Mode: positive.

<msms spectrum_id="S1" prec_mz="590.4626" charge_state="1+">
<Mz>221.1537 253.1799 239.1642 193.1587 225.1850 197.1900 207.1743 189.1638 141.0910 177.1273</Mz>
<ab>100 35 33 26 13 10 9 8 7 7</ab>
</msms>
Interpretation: Tentative formulas, best first: C32H64NO8+ (score 0.89, explains 100%). Top candidate: [M+NH4]+ of C32H60O8. Under C32H64NO8+: assigned ions: 253.1799 C15H25O3+, 239.1642 C14H23O3+, 225.1850 C14H25O2+, 221.1537 C14H21O2+, 207.1743 C14H23O+, 197.1900 C13H25O+, 193.1587 C13H21O+, 189.1638 C14H21+, 177.1273 C12H17O+, 141.0910 C8H13O2+. Observed at 663 s.

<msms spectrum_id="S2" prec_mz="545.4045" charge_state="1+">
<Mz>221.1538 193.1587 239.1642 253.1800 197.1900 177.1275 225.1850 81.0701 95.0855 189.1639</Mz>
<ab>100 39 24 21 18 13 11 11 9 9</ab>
<ann>"C14H21O2+" "C13H21O+" "C14H23O3+" "C15H25O3+" "C13H25O+" "C12H17O+" "C14H25O2+" "C6H9+" "C7H11+" "C14H21+"</ann>
</msms>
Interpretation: Tentative composition C30H57O8+. Estimated probability 0.88. Observed at 663 s.

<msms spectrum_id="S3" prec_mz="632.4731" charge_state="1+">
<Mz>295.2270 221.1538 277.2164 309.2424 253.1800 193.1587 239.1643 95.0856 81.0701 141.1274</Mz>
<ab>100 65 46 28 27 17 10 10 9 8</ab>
<ann>"C18H31O3+" "C14H21O2+" "C18H29O2+" "C19H33O3+" "C15H25O3+" "C13H21O+" "C14H23O3+" "C7H11+" "C6H9+" "C9H17O+"</ann>
</msms>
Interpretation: Tentative composition C34H66NO9+. Estimated probability 0.56. Observed at 664 s.

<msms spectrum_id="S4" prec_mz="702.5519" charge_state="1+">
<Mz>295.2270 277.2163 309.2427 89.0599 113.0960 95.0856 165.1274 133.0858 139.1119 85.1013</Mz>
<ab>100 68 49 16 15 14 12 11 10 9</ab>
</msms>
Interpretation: Tentative formulas, best first: C39H76NO9+ (score 0.87, explains 97%). Top candidate: [M+H]+ of C39H75NO9. Under C39H76NO9+: assigned ions: 309.2427 C19H33O3+, 295.2270 C18H31O3+, 277.2163 C18H29O2+, 165.1274 C11H17O+, 139.1119 C9H15O+, 113.0960 C7H13O+, 95.0856 C7H11+, 85.1013 C6H13+. Observed at 672 s.

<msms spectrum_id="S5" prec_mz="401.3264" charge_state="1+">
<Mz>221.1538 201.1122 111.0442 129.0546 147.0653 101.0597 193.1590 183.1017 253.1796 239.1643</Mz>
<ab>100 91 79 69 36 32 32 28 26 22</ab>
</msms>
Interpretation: Tentative formulas, best first: C23H45O5+ (score 0.65, explains 81%). Top candidate: [M+H]+ of C23H44O5. Under C23H45O5+: assigned ions: 201.1122 C10H17O4+, 193.1590 C13H21O+, 183.1017 C10H15O3+, 147.0653 C6H11O4+, 129.0546 C6H9O3+, 111.0442 C6H7O2+, 101.0597 C5H9O2+. Observed at 690 s.

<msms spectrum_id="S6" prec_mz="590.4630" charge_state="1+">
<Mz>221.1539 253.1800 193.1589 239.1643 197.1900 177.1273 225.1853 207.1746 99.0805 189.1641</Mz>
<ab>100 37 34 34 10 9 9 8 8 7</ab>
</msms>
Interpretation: Tentative formulas, best first: C32H64NO8+ (score 0.87, explains 97%). Top candidate: [M+NH4]+ of C32H60O8. Under C32H64NO8+: fragments: 253.1800 C15H25O3+, 239.1643 C14H23O3+, 225.1853 C14H25O2+, 221.1539 C14H21O2+, 207.1746 C14H23O+, 197.1900 C13H25O+, 193.1589 C13H21O+, 189.1641 C14H21+, 177.1273 C12H17O+, 99.0805 C6H11O+. Observed at 695 s.

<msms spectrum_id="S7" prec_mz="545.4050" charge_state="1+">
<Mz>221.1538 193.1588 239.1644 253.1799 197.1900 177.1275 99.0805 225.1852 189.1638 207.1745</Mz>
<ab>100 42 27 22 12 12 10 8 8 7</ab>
<ann>"C14H21O2+" "C13H21O+" "C14H23O3+" "C15H25O3+" "C13H25O+" "C12H17O+" "C6H11O+" "C14H25O2+" "C14H21+" "C14H23O+"</ann>
</msms>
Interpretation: Tentative composition C30H57O8+. Estimated probability 0.88. Observed at 696 s.

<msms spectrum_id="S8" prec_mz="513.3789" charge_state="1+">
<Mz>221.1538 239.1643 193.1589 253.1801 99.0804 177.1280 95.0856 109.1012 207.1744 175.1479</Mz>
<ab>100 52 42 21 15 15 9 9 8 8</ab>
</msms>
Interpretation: Tentative formulas, best first: C29H53O7+ (score 0.84, explains 91%). Top candidate: [M+H]+ of C29H52O7. Under C29H53O7+: assigned ions: 253.1801 C15H25O3+, 239.1643 C14H23O3+, 221.1538 C14H21O2+, 207.1744 C14H23O+, 193.1589 C13H21O+, 177.1280 C12H17O+, 175.1479 C13H19+, 109.1012 C8H13+, 99.0804 C6H11O+, 95.0856 C7H11+. Observed at 696 s.

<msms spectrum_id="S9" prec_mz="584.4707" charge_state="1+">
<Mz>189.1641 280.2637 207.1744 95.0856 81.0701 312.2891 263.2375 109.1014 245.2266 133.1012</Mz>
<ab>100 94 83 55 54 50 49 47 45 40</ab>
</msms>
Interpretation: Tentative formulas, best first: C34H66NO4S+ (score 0.61, explains 100%). Under C34H66NO4S+: main product ions: 312.2891 C19H38NO2+, 280.2637 C18H34NO+, 263.2375 C18H31O+, 245.2266 C18H29+, 207.1744 C14H23O+, 189.1641 C14H21+, 133.1012 C10H13+, 109.1014 C8H13+, 95.0856 C7H11+, 81.0701 C6H9+. Observed at 745 s.

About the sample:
Source given for the study: environmental samples
Acquired on: Q Exactive
Study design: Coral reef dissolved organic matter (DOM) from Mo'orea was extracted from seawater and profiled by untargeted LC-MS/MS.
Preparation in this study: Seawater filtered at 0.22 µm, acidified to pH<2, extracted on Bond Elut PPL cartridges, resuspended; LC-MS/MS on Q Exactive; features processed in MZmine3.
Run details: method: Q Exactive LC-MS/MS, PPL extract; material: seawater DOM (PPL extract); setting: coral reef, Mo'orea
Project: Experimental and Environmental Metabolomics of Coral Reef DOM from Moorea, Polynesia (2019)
